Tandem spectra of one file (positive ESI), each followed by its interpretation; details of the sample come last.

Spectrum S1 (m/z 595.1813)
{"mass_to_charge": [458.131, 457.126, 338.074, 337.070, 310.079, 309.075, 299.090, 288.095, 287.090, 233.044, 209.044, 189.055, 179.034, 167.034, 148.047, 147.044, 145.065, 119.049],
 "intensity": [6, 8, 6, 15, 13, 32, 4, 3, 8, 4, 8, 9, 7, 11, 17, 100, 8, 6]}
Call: No formula scored well. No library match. RT = 177 s

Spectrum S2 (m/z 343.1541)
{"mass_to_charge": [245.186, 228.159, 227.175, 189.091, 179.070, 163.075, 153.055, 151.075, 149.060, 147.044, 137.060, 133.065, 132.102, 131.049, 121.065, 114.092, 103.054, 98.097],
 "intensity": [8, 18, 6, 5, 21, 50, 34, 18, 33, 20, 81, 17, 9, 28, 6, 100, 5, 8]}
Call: By mass alone: 153.055 C8H9O3+, 121.065 C8H9O+, 114.092 C6H12NO+, 103.054 C8H7+, 98.097 C6H12N+. No formula scored well. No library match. RT = 178 s

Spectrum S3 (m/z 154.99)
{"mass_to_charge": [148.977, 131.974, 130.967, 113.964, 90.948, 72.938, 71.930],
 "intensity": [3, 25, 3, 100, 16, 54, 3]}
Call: Likely inorganic or metal-containing ion. Estimated probability 0.80. RT = 187 s

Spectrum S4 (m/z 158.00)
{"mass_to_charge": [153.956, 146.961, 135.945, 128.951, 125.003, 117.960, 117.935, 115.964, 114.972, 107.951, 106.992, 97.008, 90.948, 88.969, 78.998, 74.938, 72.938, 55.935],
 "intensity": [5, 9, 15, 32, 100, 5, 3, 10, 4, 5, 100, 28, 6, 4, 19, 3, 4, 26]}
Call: Likely inorganic or metal-containing ion. Estimated probability 0.80. RT = 182 s

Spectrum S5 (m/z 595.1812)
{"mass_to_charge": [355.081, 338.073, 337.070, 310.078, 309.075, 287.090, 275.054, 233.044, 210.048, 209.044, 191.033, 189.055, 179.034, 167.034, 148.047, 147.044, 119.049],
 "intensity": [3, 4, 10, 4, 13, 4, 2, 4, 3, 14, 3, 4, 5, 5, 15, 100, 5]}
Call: No formula scored well. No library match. RT = 187 s

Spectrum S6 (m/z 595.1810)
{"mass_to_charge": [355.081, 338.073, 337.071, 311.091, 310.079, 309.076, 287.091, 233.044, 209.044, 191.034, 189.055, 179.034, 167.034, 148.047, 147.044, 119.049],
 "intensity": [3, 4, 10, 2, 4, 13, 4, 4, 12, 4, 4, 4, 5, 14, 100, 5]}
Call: No formula scored well. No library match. RT = 184 s

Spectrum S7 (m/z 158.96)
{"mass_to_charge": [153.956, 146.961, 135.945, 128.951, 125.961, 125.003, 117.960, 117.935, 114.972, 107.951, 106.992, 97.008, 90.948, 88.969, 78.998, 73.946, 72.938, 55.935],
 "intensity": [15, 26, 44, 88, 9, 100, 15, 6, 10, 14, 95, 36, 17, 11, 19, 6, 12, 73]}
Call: Likely inorganic or metal-containing ion. Estimated probability 0.80. RT = 175 s

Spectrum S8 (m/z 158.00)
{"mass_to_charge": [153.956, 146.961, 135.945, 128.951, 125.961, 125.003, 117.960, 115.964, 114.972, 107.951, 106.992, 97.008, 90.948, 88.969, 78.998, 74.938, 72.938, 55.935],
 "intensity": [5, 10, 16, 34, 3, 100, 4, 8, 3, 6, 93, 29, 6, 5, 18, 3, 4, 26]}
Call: Likely inorganic or metal-containing ion. Estimated probability 0.80. RT = 175 s

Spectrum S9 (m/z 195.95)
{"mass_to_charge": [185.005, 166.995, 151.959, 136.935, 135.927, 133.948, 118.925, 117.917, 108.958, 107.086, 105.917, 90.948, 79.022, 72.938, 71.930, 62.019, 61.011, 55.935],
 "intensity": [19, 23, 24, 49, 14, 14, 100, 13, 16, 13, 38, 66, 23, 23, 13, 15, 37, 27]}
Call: Likely inorganic or metal-containing ion. Estimated probability 0.80. RT = 176 s

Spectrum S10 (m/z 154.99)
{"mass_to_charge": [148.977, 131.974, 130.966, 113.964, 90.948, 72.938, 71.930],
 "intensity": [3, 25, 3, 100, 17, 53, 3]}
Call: Likely inorganic or metal-containing ion. Estimated probability 0.80. RT = 178 s

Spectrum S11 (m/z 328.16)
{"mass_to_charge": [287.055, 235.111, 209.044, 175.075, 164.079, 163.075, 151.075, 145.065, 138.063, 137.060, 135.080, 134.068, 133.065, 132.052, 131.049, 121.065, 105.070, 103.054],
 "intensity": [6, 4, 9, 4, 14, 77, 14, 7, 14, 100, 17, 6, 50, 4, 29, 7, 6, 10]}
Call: By mass alone: 121.065 C8H9O+, 105.070 C8H9+, 103.054 C8H7+. No formula scored well. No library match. RT = 174 s

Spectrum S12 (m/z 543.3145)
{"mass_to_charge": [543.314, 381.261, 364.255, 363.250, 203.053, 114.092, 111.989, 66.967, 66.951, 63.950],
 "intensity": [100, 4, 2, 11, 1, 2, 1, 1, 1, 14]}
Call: By mass alone: 114.092 C6H12NO+. No formula scored well. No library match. RT = 180 s

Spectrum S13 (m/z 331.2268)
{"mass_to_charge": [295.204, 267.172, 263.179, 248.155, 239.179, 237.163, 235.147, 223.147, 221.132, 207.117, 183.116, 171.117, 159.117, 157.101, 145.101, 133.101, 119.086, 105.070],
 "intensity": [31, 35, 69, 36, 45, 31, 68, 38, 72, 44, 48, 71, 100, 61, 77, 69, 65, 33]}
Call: By mass alone: 171.117 C13H15+, 159.117 C12H15+, 157.101 C12H13+, 145.101 C11H13+, 119.086 C9H11+, 105.070 C8H9+. No formula scored well. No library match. RT = 177 s

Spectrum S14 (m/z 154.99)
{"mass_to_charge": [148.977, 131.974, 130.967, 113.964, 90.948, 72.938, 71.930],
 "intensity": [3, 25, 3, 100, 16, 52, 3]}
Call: Likely inorganic or metal-containing ion. Estimated probability 0.80. RT = 174 s

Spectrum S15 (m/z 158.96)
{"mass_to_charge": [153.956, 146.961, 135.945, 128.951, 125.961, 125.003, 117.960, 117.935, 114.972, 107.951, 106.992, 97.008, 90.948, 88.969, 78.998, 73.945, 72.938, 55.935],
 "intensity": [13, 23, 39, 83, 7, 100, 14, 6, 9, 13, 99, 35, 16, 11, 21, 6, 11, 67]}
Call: Likely inorganic or metal-containing ion. Estimated probability 0.80. RT = 186 s

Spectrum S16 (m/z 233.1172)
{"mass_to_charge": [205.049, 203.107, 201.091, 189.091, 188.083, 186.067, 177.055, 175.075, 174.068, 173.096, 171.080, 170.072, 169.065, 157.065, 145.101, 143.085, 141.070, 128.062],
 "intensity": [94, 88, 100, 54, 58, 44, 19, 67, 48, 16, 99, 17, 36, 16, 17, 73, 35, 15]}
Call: By mass alone: 145.101 C11H13+, 143.085 C11H11+, 141.070 C11H9+. No formula scored well. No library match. RT = 181 s

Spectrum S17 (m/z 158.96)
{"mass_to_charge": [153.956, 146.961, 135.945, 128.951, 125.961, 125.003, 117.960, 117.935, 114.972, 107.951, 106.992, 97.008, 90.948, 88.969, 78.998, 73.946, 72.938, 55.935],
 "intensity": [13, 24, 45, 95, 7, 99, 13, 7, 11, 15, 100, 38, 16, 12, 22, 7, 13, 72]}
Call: Likely inorganic or metal-containing ion. Estimated probability 0.80. RT = 182 s

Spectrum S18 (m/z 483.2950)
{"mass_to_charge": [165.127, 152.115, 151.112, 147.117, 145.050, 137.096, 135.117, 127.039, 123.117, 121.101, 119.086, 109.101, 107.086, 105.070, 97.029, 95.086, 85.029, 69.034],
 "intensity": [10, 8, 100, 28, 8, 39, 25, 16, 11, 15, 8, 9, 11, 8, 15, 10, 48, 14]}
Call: By mass alone: 165.127 C11H17O+, 151.112 C10H15O+, 147.117 C11H15+, 137.096 C9H13O+, 135.117 C10H15+, 127.039 C6H7O3+, 123.117 C9H15+, 119.086 C9H11+, 109.101 C8H13+, 107.086 C8H11+, 105.070 C8H9+, 97.029 C5H5O2+, 95.086 C7H11+, 85.029 C4H5O2+, 69.034 C4H5O+. No formula scored well. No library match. RT = 188 s

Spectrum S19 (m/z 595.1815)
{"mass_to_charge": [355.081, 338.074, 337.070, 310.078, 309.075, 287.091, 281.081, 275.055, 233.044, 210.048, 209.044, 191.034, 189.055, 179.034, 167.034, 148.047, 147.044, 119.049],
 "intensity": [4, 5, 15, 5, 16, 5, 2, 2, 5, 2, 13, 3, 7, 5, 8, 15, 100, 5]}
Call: No formula scored well. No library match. RT = 181 s

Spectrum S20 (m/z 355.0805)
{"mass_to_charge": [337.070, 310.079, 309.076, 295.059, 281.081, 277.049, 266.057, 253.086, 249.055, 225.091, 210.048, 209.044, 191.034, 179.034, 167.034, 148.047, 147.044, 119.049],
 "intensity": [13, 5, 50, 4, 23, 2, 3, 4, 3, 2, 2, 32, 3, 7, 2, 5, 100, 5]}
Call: No formula scored well. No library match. RT = 185 s

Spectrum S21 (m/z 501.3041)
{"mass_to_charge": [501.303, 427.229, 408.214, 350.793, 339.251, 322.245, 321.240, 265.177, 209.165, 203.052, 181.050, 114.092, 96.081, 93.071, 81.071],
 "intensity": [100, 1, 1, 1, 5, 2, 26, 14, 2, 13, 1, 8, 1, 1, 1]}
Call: By mass alone: 114.092 C6H12NO+, 96.081 C6H10N+, 81.071 C6H9+. No formula scored well. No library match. RT = 175 s

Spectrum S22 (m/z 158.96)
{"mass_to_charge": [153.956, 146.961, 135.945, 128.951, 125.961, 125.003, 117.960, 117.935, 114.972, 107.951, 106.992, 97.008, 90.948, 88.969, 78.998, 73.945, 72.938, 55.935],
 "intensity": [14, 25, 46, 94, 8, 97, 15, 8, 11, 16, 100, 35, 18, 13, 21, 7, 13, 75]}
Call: Likely inorganic or metal-containing ion. Estimated probability 0.80. RT = 178 s

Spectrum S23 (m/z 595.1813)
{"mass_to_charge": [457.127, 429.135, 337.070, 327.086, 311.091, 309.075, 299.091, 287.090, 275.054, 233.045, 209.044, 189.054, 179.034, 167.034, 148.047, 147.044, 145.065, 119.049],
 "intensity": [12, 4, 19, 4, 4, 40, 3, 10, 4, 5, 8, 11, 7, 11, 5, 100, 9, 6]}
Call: No formula scored well. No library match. RT = 176 s

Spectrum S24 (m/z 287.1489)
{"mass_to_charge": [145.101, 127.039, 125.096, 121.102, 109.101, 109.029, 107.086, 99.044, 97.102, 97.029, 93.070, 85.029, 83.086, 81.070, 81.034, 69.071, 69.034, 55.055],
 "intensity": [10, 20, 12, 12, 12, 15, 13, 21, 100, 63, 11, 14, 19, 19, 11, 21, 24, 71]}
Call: By mass alone: 127.039 C6H7O3+, 125.096 C8H13O+, 109.101 C8H13+, 109.029 C6H5O2+, 107.086 C8H11+, 99.044 C5H7O2+, 97.102 C7H13+, 97.029 C5H5O2+, 93.070 C7H9+, 85.029 C4H5O2+, 83.086 C6H11+, 81.070 C6H9+, 81.034 C5H5O+, 69.071 C5H9+, 69.034 C4H5O+. No formula scored well. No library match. RT = 174 s

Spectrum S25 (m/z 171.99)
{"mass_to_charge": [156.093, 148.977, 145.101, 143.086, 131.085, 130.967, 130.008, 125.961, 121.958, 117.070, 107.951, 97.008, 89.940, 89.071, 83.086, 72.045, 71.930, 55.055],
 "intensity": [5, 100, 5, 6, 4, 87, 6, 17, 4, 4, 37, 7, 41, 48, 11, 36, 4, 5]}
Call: Likely inorganic or metal-containing ion. Estimated probability 0.80. RT = 176 s

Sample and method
Species: Euphorbiaceae
Mass spectrometer: Q-Exactive Plus
Preparation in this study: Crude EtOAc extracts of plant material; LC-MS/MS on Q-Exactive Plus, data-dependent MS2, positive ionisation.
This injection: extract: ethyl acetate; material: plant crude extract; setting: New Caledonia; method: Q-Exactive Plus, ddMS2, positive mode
Study: New Caledonian Euphorbiaceae part2
Repository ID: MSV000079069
